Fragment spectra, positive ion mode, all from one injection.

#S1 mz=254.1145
177.055 (100, C10H9O3+ (loss of CH7N3O)), 146.072 (75, C8H8N3+ (loss of C3H8O4)), 56.050 (69, C3H6N+ (loss of C8H10N2O4)), 212.092 (68, C10H14NO4+ (loss of CH2N2)), 98.097 (58, C6H12N+ (loss of C5H4N2O4)), 72.081 (46, C4H10N+ (loss of C7H6N2O4)), 194.081 (45, C10H12NO3+ (loss of CH4N2O)), 236.106 (40), 133.065 (39, C9H9O+ (loss of C2H7N3O3)), 98.984 (38), 195.078 (33), 104.107 (32), 74.060 (30, C3H8NO+ (loss of C8H8N2O3)), 218.082 (27), 105.070 (26, C8H9+ (loss of C3H7N3O4)), 116.107 (25), 176.071 (22, C10H10NO2+ (loss of CH6N2O2)), 151.088 (22, C8H11N2O+ (loss of C3H5NO3)), 190.087 (22), 208.209 (20), 96.081 (19, C6H10N+ (loss of C5H6N2O4)), 148.049 (18), 151.039 (18, C8H7O3+ (loss of C3H9N3O))
Interpretation: Ion C11H16N3O4+, likely [M+H]+ of C11H15N3O4; structure open. This scan alone may not settle the call. (p = 0.85). Elutes at 288 s.

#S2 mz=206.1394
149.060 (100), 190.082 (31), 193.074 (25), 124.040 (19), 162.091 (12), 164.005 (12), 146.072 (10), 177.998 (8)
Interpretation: The ion is C9H20NO4+. This scan alone may not settle the call. Some main peaks are unassigned, so the spectrum may be mixed. Elutes at 289 s.

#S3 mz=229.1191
141.001 (100), 130.087 (71, C6H12NO2+ (loss of C4H5NO2)), 126.092 (70, C7H12NO+ (loss of C3H5NO3)), 84.081 (68, C5H10N+ (loss of C5H7NO4)), 84.960 (62), 158.028 (59), 172.097 (34, C8H14NO3+ (loss of C2H3NO)), 127.087 (34, C6H11N2O+ (loss of C4H6O3)), 216.952 (33), 60.081 (24, C3H10N+ (loss of C7H7NO4)), 172.110 (22), 126.103 (22), 128.108 (21, C7H14NO+ (loss of C3H3NO3)), 127.134 (19), 183.103 (17), 92.098 (16), 59.050 (13, C3H7O+ (loss of C7H10N2O3))
Interpretation: Tentative composition C10H17N2O4+. Another ion of the same compound would help confirm this. (p = 0.53). Elutes at 289 s.

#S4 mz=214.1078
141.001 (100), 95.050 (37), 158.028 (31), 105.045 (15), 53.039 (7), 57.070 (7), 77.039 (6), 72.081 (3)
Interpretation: Tentative composition C10H16NO4+. The call may need more than this one scan. Some main peaks are unassigned, so the spectrum may be mixed. Elutes at 291 s.

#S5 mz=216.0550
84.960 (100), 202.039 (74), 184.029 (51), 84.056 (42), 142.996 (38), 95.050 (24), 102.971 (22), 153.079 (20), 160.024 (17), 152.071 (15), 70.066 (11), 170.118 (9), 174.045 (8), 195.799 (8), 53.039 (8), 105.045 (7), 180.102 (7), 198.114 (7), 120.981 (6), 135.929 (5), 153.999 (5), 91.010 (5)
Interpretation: Mass differences fit CH4O to 184.029. Fragments with one fitting formula: 152.071 C8H10NO2+, 105.045 C6H5N2+, 95.050 C6H7O+, 84.056 C3H6N3+, 70.066 C4H8N+, 53.039 C4H5+. Elutes at 291 s.

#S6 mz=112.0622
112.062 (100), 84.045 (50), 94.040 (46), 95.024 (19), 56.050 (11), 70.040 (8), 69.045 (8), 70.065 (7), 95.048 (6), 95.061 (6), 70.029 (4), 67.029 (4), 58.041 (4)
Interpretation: Ion C3H6N5+, likely [M+H]+ of C3H5N5; structure open. Elutes at 291 s.

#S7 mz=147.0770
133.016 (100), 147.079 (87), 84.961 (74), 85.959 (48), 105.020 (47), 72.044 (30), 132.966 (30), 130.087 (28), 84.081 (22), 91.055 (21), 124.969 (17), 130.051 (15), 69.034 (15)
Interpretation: Tentative composition C5H11N2O3+. Elutes at 292 s.

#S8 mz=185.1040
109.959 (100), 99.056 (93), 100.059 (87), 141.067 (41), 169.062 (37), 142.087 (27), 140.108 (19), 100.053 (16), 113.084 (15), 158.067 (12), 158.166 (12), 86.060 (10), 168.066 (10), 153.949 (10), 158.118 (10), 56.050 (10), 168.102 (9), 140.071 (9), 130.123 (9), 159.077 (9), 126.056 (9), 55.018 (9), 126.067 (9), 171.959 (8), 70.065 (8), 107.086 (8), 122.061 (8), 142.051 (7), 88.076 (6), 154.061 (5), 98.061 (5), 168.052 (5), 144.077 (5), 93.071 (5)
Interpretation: Tentative composition C7H13N4O2+. This scan alone may not settle the call. Some main peaks are unassigned, so the spectrum may be mixed. Elutes at 292 s.

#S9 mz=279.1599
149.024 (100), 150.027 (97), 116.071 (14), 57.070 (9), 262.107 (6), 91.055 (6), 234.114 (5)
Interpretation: [M+H]+ of C16H22O4; a weak lead is Dibutyl phthalate, CCCCOC(=O)c1ccccc1C(=O)OCCCC or something close to it. Some main peaks are unassigned, so the spectrum may be mixed. Elutes at 294 s.

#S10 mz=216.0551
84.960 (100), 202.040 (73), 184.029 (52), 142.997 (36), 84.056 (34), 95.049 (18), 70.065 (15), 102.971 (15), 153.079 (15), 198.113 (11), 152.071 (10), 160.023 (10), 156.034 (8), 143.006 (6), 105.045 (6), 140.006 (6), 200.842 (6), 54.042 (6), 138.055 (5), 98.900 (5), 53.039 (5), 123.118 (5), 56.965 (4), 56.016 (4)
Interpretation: Mass differences fit CH4O to 184.029. Fragments with one fitting formula: 152.071 C8H10NO2+, 138.055 C7H8NO2+, 105.045 C6H5N2+, 95.049 C6H7O+, 84.056 C3H6N3+, 70.065 C4H8N+, 53.039 C4H5+. Elutes at 295 s.

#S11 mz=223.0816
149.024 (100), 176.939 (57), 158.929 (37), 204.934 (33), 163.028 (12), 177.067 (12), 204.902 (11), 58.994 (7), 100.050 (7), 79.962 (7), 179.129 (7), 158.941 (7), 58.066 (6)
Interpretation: Likely inorganic or metal-containing ion. This scan alone may not settle the call. (p = 0.78). Elutes at 295 s.

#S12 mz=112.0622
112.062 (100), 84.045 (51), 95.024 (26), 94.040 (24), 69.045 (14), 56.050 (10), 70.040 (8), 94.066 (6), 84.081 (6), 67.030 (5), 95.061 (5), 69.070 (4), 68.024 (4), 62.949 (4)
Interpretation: Ion C3H6N5+, likely [M+H]+ of C3H5N5; structure open. Elutes at 296 s.

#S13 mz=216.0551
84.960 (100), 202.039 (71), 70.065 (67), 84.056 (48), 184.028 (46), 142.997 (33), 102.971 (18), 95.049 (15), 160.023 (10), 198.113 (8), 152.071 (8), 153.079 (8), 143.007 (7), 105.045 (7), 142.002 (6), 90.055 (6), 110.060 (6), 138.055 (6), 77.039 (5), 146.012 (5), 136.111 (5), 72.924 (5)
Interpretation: Mass differences fit CH4O to 184.028. Fragments with one fitting formula: 152.071 C8H10NO2+, 138.055 C7H8NO2+, 110.060 C6H8NO+, 105.045 C6H5N2+, 95.049 C6H7O+, 90.055 C3H8NO2+, 84.056 C3H6N3+, 77.039 C6H5+, 70.065 C4H8N+. Elutes at 298 s.

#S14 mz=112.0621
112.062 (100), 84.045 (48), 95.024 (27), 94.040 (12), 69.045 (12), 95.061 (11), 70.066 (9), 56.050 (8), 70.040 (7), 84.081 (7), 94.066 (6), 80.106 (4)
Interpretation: The ion is C3H6N5+. Elutes at 299 s.

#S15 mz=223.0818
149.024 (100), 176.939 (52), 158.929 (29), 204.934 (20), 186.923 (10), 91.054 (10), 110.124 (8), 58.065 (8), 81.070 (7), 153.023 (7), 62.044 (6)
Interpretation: Likely inorganic or metal-containing ion. This scan alone may not settle the call. (p = 0.78). Elutes at 300 s.

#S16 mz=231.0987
130.087 (100, C6H12NO2+ (loss of C3H3NO3)), 141.001 (98), 84.081 (98, C5H10N+ (loss of C4H5NO5)), 84.960 (78), 127.087 (68, C6H11N2O+ (loss of C3H4O4)), 158.028 (51), 172.097 (50, C8H14NO3+ (loss of CHNO2)), 126.092 (43, C7H12NO+ (loss of C2H3NO4)), 126.102 (29), 213.124 (25), 128.070 (23), 95.012 (22), 198.921 (21), 111.044 (20, C6H7O2+ (loss of C3H8N2O3))
Interpretation: The ion is C9H15N2O5+. This scan alone may not settle the call. (p = 0.95). Elutes at 300 s.

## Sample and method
Mass spectrometer: Q Exactive
Preparation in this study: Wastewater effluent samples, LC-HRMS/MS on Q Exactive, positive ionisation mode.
Method: positive mode LC-MS/MS Q Exactive
Material: wastewater effluent
Study: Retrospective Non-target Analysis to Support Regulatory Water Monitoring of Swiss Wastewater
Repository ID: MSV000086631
